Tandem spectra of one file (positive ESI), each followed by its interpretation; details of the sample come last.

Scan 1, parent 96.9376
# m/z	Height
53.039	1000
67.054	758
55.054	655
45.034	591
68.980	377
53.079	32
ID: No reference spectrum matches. Formula: undetermined. Eluted at 83.7 min.

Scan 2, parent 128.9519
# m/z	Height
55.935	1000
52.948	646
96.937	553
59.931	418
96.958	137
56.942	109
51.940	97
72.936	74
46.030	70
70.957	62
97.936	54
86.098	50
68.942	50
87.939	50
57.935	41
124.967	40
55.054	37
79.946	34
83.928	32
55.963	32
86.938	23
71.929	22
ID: Likely inorganic or metal-containing ion. (p = 0.80). Eluted at 81.5 min.

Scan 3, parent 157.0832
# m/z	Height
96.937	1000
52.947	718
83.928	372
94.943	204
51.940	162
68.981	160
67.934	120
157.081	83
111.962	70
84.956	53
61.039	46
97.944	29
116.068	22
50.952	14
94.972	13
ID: Likely inorganic or metal-containing ion. (p = 0.80). Eluted at 83.7 min.

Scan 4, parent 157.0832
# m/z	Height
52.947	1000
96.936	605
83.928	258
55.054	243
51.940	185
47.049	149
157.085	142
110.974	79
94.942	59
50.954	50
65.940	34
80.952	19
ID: Likely inorganic or metal-containing ion. (p = 0.80). Eluted at 82.0 min.

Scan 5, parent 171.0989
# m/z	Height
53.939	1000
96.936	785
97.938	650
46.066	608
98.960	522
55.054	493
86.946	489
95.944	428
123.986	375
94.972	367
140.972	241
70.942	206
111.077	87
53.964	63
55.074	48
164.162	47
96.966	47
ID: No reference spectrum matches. Formula: undetermined. Eluted at 83.5 min.

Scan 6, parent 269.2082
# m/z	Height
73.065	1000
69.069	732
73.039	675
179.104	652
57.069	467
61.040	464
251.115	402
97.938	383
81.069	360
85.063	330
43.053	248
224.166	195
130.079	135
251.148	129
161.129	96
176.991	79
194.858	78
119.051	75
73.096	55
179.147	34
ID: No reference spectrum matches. Formula: undetermined. Fragments with one fitting formula: 73.065 C4H9O+, 69.069 C5H9+, 57.069 C4H9+. Eluted at 83.5 min.

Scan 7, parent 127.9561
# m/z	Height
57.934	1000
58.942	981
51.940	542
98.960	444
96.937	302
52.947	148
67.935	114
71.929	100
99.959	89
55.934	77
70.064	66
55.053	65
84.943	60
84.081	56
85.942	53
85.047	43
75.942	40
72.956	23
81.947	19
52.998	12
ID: Likely inorganic or metal-containing ion. (p = 0.80). Eluted at 82.9 min.

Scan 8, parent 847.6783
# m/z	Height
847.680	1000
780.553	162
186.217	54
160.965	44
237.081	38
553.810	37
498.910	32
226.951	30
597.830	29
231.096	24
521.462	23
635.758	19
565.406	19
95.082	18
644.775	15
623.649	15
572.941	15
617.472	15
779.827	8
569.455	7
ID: Best ion formula, uncertain: C53H92NaO6+. Another ion of the same compound would help confirm this. Eluted at 83.2 min.

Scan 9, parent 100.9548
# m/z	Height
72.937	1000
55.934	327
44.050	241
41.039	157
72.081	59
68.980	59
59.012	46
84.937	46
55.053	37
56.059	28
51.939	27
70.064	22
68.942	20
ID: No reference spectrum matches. Formula: undetermined. Neutral losses: CH3NO to 55.934. Eluted at 82.3 min.

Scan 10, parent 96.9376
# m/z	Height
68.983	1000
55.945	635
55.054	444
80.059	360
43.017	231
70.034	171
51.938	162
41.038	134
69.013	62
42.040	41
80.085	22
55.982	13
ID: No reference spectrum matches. Formula: undetermined. Eluted at 82.6 min.

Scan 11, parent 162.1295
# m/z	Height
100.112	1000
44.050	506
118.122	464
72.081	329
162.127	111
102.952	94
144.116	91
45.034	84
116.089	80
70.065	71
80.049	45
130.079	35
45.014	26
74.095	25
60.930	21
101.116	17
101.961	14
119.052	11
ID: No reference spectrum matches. Formula: undetermined. Fragments with one fitting formula: 100.112 C6H14N+, 72.081 C4H10N+, 70.065 C4H8N+, 44.050 C2H6N+. Eluted at 83.4 min.

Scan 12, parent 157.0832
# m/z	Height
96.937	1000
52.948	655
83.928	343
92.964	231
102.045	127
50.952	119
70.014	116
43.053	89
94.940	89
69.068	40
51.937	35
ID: Likely inorganic or metal-containing ion. (p = 0.80). Eluted at 81.3 min.

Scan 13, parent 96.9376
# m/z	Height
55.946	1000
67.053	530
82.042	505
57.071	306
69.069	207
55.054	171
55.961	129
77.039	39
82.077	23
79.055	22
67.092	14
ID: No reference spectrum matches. Formula: undetermined. Eluted at 81.4 min.

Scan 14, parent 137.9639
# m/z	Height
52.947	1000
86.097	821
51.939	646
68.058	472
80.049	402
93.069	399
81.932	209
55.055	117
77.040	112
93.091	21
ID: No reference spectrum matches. Formula: undetermined. Eluted at 84.0 min.

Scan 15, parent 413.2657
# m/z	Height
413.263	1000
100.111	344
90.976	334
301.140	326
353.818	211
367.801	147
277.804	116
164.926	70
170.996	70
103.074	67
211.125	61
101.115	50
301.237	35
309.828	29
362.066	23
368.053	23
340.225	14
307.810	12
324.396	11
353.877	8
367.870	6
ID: The ion is C24H38NaO4+. This scan alone may not settle the call. Eluted at 81.7 min.

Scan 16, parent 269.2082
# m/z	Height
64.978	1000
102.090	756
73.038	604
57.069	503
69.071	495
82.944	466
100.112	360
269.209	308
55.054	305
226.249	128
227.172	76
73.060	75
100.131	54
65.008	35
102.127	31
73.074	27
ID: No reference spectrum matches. Formula: undetermined. Fragments with one fitting formula: 69.071 C5H9+, 57.069 C4H9+, 55.054 C4H7+. Eluted at 81.9 min.

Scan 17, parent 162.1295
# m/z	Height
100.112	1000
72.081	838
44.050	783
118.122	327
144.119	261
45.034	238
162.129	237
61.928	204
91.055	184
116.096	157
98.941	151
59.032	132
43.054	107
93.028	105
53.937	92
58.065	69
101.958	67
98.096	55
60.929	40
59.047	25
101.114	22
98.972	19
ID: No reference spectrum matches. Formula: undetermined. Neutral losses: H2O to 144.119. Fragments with one fitting formula: 100.112 C6H14N+, 91.055 C7H7+, 72.081 C4H10N+, 58.065 C3H8N+, 44.050 C2H6N+, 43.054 C3H7+. Possible markers: 91.055 (benzyl or tropylium). Eluted at 82.2 min.

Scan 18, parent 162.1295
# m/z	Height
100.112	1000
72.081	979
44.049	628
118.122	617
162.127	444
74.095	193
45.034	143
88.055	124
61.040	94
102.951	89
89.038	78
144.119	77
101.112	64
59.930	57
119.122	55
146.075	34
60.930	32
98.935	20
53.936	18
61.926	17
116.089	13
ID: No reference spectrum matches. Formula: undetermined. Fragments with one fitting formula: 100.112 C6H14N+, 72.081 C4H10N+, 44.049 C2H6N+. Eluted at 82.8 min.

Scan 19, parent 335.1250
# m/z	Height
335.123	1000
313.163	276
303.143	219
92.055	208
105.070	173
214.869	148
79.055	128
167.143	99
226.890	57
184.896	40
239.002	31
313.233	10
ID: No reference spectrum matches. Formula: undetermined. Fragments with one fitting formula: 167.143 C11H19O+, 105.070 C8H9+. Eluted at 83.1 min.

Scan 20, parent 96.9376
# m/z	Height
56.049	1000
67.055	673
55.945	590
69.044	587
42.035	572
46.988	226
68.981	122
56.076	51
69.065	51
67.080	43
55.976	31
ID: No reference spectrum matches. Formula: undetermined. Eluted at 82.0 min.

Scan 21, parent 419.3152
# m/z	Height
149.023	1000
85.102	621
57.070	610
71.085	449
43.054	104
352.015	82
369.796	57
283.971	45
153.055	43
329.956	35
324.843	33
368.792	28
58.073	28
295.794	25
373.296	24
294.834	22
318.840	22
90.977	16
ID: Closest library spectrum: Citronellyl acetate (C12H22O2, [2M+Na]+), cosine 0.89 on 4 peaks; too weak to name it. Candidate ion formulas, none certain: C26H43O4+ (score 0.85, explains 60%). Top candidate: [M+H]+ of C26H42O4. Assuming C26H43O4+: fragments: 149.023 C8H5O3+, 85.102 C6H13+, 71.085 C5H11+, 57.070 C4H9+, 43.054 C3H7+. Eluted at 82.6 min.

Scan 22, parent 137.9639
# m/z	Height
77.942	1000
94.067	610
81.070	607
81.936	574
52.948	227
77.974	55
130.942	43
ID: Likely inorganic or metal-containing ion. (p = 0.65). Eluted at 81.9 min.

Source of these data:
Source: Homo sapiens
Acquired on: 6545 Q-TOF LC/MS
Study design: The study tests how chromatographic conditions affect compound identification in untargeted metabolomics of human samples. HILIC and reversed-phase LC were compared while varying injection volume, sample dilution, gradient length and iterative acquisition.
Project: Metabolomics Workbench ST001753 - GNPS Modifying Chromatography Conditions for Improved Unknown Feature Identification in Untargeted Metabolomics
Tags: GNPS
